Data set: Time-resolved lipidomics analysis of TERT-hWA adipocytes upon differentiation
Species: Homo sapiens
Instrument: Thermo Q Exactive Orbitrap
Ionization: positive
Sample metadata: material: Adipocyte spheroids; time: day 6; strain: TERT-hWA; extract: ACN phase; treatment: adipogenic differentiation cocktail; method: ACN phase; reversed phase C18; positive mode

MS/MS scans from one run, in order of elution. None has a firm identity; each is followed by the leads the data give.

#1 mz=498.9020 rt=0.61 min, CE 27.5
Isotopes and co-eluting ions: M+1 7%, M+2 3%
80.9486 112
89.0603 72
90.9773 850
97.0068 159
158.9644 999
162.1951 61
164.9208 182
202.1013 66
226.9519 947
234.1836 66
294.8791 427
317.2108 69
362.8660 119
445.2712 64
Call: Likely inorganic or metal-containing ion.

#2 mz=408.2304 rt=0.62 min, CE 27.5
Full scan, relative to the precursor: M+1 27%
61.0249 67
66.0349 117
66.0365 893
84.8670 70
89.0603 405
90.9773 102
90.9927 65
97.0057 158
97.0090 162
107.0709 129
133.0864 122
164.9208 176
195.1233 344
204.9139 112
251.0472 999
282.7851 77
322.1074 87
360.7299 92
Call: Fragments with one fitting formula: 133.0864 C6H13O3+, 107.0709 C4H11O3+, 89.0603 C4H9O2+.

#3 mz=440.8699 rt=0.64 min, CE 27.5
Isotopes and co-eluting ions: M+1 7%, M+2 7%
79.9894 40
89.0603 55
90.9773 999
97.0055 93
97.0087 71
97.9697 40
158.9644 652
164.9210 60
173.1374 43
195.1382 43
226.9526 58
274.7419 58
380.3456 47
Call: Likely inorganic or metal-containing ion.

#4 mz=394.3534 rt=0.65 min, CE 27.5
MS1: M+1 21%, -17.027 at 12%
51.0167 118
62.0828 117
71.0864 154 C5H11+
89.0604 903
90.9771 150
97.0056 214
97.0086 254
107.0707 152 C4H11O3+
133.0863 731
140.9798 115
145.9550 108
151.0970 159 C6H15O4+
164.9209 300
177.1126 116
195.1234 999 C8H19O5+
260.9544 116
265.3171 121
266.0853 120
325.1929 114
360.9516 113
377.2621 228
394.3485 157
Call: Likely formula C21H44O5 ([M+NH4]+, ion C21H48NO5+). A better scan would help confirm this.
Ranked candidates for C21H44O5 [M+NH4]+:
- 2-[2-[2-(2-tridecoxyethoxy)ethoxy]ethoxy]ethanol, CCCCCCCCCCCCCOCCOCCOCCOCCO 18%
- CCCCCCCCCCCC(C)OCCOCCOCCOCCO (in silico) 3%
- not listed 79%

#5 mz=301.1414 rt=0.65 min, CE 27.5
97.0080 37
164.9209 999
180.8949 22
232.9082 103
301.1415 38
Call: Ion formula C16H22NaO4+; adduct and structure open. This ion alone may not settle the call. Much of the strong signal is not assigned to this ion. The spectrum may be mixed.

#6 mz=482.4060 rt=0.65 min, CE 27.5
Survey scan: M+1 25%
63.9889 94
80.9485 272
89.0604 999
90.9772 164
97.0078 280
107.0706 127 C4H11O3+
133.0863 925
149.1173 152 C7H17O3+
177.1127 312
187.8299 91
217.0110 88
220.9349 197
222.8535 84
224.0247 101
278.8932 132
283.1760 355 C12H27O7+
288.9223 433
306.8529 205
380.7638 96
440.2785 100
Call: Likely formula C25H52O7 ([M+NH4]+, ion C25H56NO7+). A better scan would help confirm this.
Ranked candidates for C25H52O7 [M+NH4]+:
- CCCCCCCCCCCCCOCCOCCOCCOCCOCCOCCO 21%
- CCCCCCCCCCCC(C)OCCOCCOCCOCCOCCOCCO (in silico) 5%
- not listed 74%

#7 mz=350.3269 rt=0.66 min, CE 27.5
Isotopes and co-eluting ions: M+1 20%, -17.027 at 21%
57.0707 159 C4H9+
66.0445 779
66.0465 529
71.0863 137 C5H11+
85.1019 154 C6H13+
89.0604 981
90.9773 531
97.0078 440
126.0736 134
133.0862 155
151.0968 999 C6H15O4+
154.9072 110
164.9210 489
222.8798 159
224.8769 136
291.9605 126
Call: Likely formula C19H40O4 ([M+NH4]+, ion C19H44NO4+).
Ranked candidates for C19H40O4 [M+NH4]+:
- 2-[2-(2-tridecoxyethoxy)ethoxy]ethanol, CCCCCCCCCCCCCOCCOCCOCCO 48%
- 2-[2-[2-(11-methyldodecoxy)ethoxy]ethoxy]ethanol, CC(C)CCCCCCCCCCOCCOCCOCCO 3%
- not listed 49%

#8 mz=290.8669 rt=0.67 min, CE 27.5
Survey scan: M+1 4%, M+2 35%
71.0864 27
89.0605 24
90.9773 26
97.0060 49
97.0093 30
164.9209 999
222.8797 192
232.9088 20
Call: Likely inorganic or metal-containing ion.

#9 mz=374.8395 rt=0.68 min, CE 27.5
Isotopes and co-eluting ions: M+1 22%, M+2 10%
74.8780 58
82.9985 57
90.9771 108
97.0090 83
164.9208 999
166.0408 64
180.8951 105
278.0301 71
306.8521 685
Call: Likely inorganic or metal-containing ion.

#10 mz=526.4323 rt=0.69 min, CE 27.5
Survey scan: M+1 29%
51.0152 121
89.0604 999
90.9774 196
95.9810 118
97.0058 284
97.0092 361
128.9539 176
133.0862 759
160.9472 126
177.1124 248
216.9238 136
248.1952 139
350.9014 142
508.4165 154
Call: Likely formula C27H56O8 ([M+NH4]+, ion C27H60NO8+). A better scan would help confirm this.
Ranked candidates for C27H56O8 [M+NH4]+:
- CCCCCCCCCCCCCOCCOCCOCCOCCOCCOCCOCCO 22%
- CC(C)CCCCCCCCCCOCCOCCOCCOCCOCCOCCOCCO 6%
- CCCCCCCCCCCC(C)OCCOCCOCCOCCOCCOCCOCCO (in silico) 3%
- not listed 69%

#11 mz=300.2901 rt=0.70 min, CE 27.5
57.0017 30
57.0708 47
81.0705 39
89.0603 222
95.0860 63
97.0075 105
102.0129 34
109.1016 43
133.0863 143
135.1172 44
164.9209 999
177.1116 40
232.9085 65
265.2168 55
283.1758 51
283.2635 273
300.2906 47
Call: Tentative composition C18H38NO2+. Much of the strong signal is not assigned to this ion. The spectrum may be mixed.

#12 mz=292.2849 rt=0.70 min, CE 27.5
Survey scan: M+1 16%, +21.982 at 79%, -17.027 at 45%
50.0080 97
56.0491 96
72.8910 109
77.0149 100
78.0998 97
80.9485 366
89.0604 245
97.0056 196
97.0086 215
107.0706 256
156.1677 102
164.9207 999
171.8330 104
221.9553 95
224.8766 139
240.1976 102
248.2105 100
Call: Tentative composition C16H38NO3+. Much of the strong signal is not assigned to this ion.

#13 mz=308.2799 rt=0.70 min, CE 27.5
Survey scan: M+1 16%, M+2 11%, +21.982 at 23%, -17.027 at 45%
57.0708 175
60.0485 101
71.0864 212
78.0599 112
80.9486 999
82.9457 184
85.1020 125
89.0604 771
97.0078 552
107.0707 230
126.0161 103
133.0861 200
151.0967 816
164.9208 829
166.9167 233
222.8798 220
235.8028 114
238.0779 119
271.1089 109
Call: Likely formula C16H34O4 ([M+NH4]+, ion C16H38NO4+). Much of the strong signal is not assigned to this ion.

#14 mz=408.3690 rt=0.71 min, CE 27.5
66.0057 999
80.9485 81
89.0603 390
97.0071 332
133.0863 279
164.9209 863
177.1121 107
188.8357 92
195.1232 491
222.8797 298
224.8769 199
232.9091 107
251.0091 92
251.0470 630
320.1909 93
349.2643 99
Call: Tentative composition C22H50NO5+. This spectrum alone may not be enough to confirm it. Much of the strong signal is not assigned to this ion. The spectrum may be mixed.

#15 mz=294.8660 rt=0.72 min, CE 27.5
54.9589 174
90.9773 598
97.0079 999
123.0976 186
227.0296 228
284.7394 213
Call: Likely inorganic or metal-containing ion. A better scan would help confirm this. The spectrum may be mixed.

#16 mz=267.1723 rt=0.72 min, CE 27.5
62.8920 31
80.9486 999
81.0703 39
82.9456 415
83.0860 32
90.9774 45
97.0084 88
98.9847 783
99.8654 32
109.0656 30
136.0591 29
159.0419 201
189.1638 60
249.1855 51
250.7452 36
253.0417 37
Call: Ion formula C12H28O4P+; adduct and structure open. Much of the strong signal is not assigned to this ion. The spectrum may be mixed.

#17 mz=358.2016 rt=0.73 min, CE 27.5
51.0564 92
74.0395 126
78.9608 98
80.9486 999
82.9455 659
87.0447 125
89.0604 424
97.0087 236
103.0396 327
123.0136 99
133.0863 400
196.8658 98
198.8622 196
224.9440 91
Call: Tentative composition C21H28NO4+. A better scan would help confirm this. Much of the strong signal is not assigned to this ion. The spectrum may be mixed.

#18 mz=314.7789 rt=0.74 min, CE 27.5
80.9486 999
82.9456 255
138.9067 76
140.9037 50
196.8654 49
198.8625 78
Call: Likely inorganic or metal-containing ion.

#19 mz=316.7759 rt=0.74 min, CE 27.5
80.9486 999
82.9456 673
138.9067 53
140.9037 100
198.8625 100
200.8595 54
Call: Likely inorganic or metal-containing ion.

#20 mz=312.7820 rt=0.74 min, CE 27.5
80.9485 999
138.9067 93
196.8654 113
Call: Likely inorganic or metal-containing ion.

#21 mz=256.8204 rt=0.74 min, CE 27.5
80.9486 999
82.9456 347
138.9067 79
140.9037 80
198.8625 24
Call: Likely inorganic or metal-containing ion.

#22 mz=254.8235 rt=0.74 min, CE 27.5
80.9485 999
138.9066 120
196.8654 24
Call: Likely inorganic or metal-containing ion.
